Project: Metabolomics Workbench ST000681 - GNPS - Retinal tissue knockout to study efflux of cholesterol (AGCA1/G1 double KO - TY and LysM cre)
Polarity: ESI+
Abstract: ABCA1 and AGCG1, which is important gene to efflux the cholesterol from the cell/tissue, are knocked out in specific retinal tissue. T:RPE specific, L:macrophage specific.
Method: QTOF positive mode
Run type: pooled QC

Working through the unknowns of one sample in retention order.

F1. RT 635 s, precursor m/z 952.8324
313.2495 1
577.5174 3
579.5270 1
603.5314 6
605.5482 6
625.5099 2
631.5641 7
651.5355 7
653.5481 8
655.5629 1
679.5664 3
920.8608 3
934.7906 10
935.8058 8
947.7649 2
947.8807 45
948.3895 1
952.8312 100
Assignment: Ion formula C61H110NO6+; adduct and structure open.

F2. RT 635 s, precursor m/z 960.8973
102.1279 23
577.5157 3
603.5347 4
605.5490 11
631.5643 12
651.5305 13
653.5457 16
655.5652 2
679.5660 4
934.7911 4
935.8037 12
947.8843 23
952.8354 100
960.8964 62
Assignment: Best ion formula, uncertain: C61H118NO6+. Some main peaks are unassigned, so the spectrum may be mixed.

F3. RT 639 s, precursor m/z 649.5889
81.0704 3 C6H9+
135.1167 2
147.1154 1
149.1321 1
161.1310 2
175.1475 2
203.1781 1
233.2264 1
243.2109 2 C18H27+
259.2409 1
287.2758 2
347.2931 2
361.3104 11 C24H41O2+
369.3523 59 C27H45+
373.3074 6 C25H41O2+
387.3231 2
640.6031 5
649.5923 100 precursor
Assignment: A weak lead: CE 18:2, C45H76O2, [M+H]+.

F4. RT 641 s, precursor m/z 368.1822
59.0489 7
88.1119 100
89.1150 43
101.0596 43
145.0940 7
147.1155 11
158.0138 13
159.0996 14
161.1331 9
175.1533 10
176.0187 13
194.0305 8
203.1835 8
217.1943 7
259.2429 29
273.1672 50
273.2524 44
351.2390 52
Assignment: Low-mass fragments fit 161.1331 C12H17+, 88.1119 C5H14N+, 59.0489 C3H7O+.

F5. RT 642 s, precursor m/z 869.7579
369.3505 3
551.5031 7
563.5004 16
565.5203 36 C36H69O4+
577.5205 28 C37H69O4+
579.5362 6 C37H71O4+
591.5363 43 C38H71O4+
605.5533 7 C39H73O4+
864.8038 100
869.7575 50 precursor
Assignment: Ion formula C54H102NaO6+; adduct and structure open. Likely class: Glycerolipids. Another ion of the same compound would help confirm this.

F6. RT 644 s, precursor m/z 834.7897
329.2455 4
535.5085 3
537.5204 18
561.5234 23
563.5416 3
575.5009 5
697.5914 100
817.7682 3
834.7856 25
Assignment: Ion formula C53H104NO5+; adduct and structure open. Some main peaks are unassigned, so the spectrum may be mixed.

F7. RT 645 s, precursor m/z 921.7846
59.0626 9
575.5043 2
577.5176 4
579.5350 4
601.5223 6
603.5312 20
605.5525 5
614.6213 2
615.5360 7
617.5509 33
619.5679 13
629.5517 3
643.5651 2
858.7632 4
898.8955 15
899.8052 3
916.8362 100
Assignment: Best ion formula, uncertain: C58H106NaO6+.

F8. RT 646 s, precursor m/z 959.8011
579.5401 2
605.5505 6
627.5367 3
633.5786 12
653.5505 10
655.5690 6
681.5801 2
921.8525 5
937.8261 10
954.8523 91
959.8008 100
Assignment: Best ion formula, uncertain: C61H108NaO6+.

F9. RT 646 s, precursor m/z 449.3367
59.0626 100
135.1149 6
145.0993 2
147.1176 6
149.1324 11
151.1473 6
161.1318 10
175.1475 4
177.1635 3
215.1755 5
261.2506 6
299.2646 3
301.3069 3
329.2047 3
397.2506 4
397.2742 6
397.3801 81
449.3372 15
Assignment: Low-mass fragments fit 161.1318 C12H17+, 151.1473 C11H19+, 149.1324 C11H17+, 147.1176 C11H15+.

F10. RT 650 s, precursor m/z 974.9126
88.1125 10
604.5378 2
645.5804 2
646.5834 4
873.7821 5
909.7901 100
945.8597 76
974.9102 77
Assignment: Best ion formula, uncertain: C62H120NO6+. A better scan would help confirm this. Some main peaks are unassigned, so the spectrum may be mixed.

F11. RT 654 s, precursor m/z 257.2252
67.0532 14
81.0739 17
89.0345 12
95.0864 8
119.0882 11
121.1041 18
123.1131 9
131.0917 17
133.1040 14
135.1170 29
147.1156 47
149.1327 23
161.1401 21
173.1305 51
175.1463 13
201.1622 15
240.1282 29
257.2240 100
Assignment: Precursor loses C4H8 to 201.1622. Low-mass fragments fit 149.1327 C11H17+, 135.1170 C10H15+, 95.0864 C7H11+.

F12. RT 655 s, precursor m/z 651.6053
243.2111 2
287.2769 2
363.3267 12 C24H43O2+
369.3522 100 C27H45+
375.3253 2
642.6193 10
651.6080 50 precursor
Assignment: A weak lead: CE 18:1, C45H78O2, [M+H]+.

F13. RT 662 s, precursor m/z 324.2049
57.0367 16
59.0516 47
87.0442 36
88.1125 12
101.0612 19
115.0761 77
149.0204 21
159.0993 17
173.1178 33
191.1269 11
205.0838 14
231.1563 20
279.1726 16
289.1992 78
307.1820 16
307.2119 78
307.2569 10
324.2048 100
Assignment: Low-mass fragments fit 173.1178 C9H17O3+, 115.0761 C6H11O2+, 88.1125 C5H14N+, 87.0442 C4H7O2+.

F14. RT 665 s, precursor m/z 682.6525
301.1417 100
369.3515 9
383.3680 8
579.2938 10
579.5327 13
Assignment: Ion C46H84NO2+, likely [M+NH4]+ of C46H80O2; structure open. Some main peaks are unassigned, so the spectrum may be mixed.

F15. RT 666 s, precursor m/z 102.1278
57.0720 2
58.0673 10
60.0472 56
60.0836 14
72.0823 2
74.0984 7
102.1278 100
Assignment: Best ion formula, uncertain: C6H16N+.

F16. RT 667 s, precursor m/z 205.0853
57.0729 2
65.0400 3
121.0284 11 C7H5O2+ (loss of C5H8O)
130.1593 66
149.0228 100 C8H5O3+ (loss of C4H8)
158.9615 2
163.9671 3
181.9763 3
205.0856 2 precursor
Assignment: Tentatively Monobutyl phthalate, CCCCOC(=O)c1ccccc1C(=O)O (C12H14O4, [M+H-H2O]+). Likely class: Benzene and substituted derivatives.
Ranked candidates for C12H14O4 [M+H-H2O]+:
Monobutyl phthalate, CCCCOC(=O)c1ccccc1C(=O)O 52%
something else 48%

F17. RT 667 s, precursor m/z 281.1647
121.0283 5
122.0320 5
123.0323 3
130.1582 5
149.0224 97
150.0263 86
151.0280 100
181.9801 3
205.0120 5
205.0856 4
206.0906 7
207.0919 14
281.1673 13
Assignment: Best ion formula, uncertain: C16H23O4+. What was isolated is the M+2 isotope of that ion.

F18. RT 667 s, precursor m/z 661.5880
147.1155 3
149.0227 6
150.0258 10
151.0280 8
161.1330 2
206.0913 2
207.0892 3
281.1668 4
293.2444 3
369.3513 94 C27H45+
656.6362 8
661.5869 100 precursor
Assignment: [M+Na]+ of C44H78O2; a weak lead is CCCCCCCCCCCCCCCCC(=O)OC1CCC2(C)C(=CCC3C2CCC2(C)C(C(C)CCCC(C)C)CCC32)C1 or something close to it. Another ion of the same compound would help confirm this.

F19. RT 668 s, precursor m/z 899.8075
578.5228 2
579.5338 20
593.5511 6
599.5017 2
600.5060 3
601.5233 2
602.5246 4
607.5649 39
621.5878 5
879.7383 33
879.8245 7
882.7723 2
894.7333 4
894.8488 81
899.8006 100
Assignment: Ion formula C56H108NaO6+; adduct and structure open. Another ion of the same compound would help confirm this.

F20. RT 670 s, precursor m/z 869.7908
397.3846 12 C29H49+
413.2656 56
464.3687 3
563.5379 9
565.5535 42 C37H73O3+
577.5180 8
579.5389 4
591.3689 2
591.4354 2
591.5654 65 C37H76NaO3+
593.5822 3 C39H77O3+
605.5367 3
811.5968 3
847.8004 7
847.8551 4
864.6384 1
864.8383 41
869.7927 100 precursor
Assignment: Best ion formula, uncertain: C55H106NaO5+.

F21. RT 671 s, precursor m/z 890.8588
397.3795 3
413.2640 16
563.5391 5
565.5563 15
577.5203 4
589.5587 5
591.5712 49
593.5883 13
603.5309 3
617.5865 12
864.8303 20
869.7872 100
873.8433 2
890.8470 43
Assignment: Best ion formula, uncertain: C57H112NO5+.

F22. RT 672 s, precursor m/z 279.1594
57.0722 3
121.0288 14 C7H5O2+
149.0232 100 C8H5O3+
149.8227 7
150.0080 3
205.0858 16 C12H13O3+ (loss of C4H10O)
279.1594 13 precursor
Assignment: Likely Dibutyl phthalate, CCCCOC(=O)c1ccccc1C(=O)OCCCC or a close isomer (C16H22O4, [M+H]+). Likely class: Benzene and substituted derivatives.
Ranked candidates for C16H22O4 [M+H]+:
Dibutyl phthalate, CCCCOC(=O)c1ccccc1C(=O)OCCCC 75%
Diisobutyl phthalate, CC(C)COC(=O)c1ccccc1C(=O)OCC(C)C 7%
something else 18%

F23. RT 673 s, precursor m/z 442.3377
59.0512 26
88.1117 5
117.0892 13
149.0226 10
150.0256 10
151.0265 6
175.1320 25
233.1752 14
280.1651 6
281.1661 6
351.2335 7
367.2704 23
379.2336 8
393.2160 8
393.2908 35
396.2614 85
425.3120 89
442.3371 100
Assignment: Precursor loses NH3 to 425.3120. Low-mass fragments fit 88.1117 C5H14N+.

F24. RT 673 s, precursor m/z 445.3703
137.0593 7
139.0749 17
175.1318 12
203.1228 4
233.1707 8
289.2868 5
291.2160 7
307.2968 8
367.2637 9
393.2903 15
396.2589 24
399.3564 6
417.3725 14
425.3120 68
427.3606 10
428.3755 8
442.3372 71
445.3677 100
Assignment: Best ion formula, uncertain: C29H49O3+. This spectrum alone may not be enough to confirm it. Some main peaks are unassigned, so the spectrum may be mixed.

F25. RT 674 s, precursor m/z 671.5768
147.1168 2
161.1320 2
175.1471 1
303.2307 3
307.2997 1
369.3520 46 C27H45+
370.3554 65
393.2939 2
396.2630 1
417.3743 2
425.3102 5
427.3552 2
442.3390 5
445.2486 4
445.3674 19
671.5750 100 precursor
Assignment: A weak lead: CE 18:2, C45H76O2, [M+Na]+.
